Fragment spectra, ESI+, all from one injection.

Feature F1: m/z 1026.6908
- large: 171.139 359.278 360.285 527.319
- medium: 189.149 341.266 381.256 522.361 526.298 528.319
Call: The ion is C52H100NO18+. This ion alone may not settle the call. (p = 0.93). RT = 7.4 min.
Annotated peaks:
  381.256 C29H33+
  359.278 C20H39O5+
  189.149 C10H21O3+
  171.139 C10H19O2+

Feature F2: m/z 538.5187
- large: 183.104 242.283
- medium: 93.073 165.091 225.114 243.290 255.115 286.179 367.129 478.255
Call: Best ion formula, uncertain: C34H68NO3+. RT = 7.5 min

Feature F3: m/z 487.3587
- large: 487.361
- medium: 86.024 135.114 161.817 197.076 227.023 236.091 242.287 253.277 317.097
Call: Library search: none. No confident formula. By mass alone: 86.024 C3H4NO2+. RT = 7.8 min

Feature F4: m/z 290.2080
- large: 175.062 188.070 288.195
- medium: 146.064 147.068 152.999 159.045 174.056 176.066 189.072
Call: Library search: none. No confident formula. RT = 7.9 min

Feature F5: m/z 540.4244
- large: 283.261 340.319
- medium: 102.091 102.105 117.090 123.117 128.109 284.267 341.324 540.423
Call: Likely formula C31H57NO6 ([M+H]+, ion C31H58NO6+). (p = 0.77). RT = 7.9 min.
Annotated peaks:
  540.423 precursor
  340.319 C21H42NO2+
  123.117 C9H15+
  117.090 C6H13O2+
  102.091 C5H12NO+
Candidates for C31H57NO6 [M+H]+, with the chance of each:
  CCCCCCCCCCCCCCCC(=O)OCCN1C(C)(C)CC(OC(=O)CCC(=O)O)CC1(C)C (in silico), p=0.23
  other, p=0.77

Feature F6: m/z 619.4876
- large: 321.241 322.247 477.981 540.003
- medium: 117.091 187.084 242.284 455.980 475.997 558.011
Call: Best ion formula, uncertain: C36H68NaO6+. This scan alone may not settle the call. Some main peaks are unassigned, so the spectrum may be mixed. RT = 7.9 min

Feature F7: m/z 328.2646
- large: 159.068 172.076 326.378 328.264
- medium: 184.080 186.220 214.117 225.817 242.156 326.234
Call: The ion is C22H34NO+. This scan alone may not settle the call. RT = 8.0 min

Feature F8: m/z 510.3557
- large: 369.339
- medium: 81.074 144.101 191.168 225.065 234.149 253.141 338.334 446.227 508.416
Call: Best ion formula, uncertain: C25H53NO7P+. RT = 8.0 min

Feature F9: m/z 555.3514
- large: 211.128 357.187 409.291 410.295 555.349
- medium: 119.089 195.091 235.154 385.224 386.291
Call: The ion is C28H52NaO9+. This scan alone may not settle the call. RT = 8.1 min

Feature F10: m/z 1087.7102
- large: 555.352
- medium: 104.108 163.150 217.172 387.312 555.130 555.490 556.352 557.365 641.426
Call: Best ion formula, uncertain: C56H104NaO18+. This scan alone may not settle the call. Some main peaks are unassigned, so the spectrum may be mixed. RT = 8.2 min

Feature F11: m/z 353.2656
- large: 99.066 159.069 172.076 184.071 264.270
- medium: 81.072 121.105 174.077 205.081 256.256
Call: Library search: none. No confident formula. By mass alone: 99.066 C3H7N4+. RT = 8.3 min

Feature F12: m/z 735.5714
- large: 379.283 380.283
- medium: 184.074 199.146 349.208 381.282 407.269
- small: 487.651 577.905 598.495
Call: Best ion formula, uncertain: C42H80NaO8+. This scan alone may not settle the call. (p = 0.79). RT = 8.5 min

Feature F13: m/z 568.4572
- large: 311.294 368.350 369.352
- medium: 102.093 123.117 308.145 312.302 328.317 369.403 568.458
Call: Best ion formula, uncertain: C33H62NO6+. This scan alone may not settle the call. (p = 0.67). RT = 8.6 min.
Annotated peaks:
  568.458 precursor
  368.350 C23H46NO2+
  311.294 C20H39O2+
  123.117 C9H15+
  102.093 C5H12NO+

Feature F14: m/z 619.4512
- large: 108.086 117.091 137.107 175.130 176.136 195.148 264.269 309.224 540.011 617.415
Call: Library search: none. No confident formula. RT = 8.6 min

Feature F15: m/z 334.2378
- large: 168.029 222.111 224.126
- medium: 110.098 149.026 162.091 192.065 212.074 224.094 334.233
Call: Best ion formula, uncertain: C20H32NO3+. RT = 8.7 min

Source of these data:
Species named by the depositors: Homo sapiens
Mass spectrometer: maXis
Preparation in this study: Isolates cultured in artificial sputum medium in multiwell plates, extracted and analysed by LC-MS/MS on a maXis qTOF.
Medium: artificial sputum medium
Material: culture
Dataset: CF Strains ASM Media
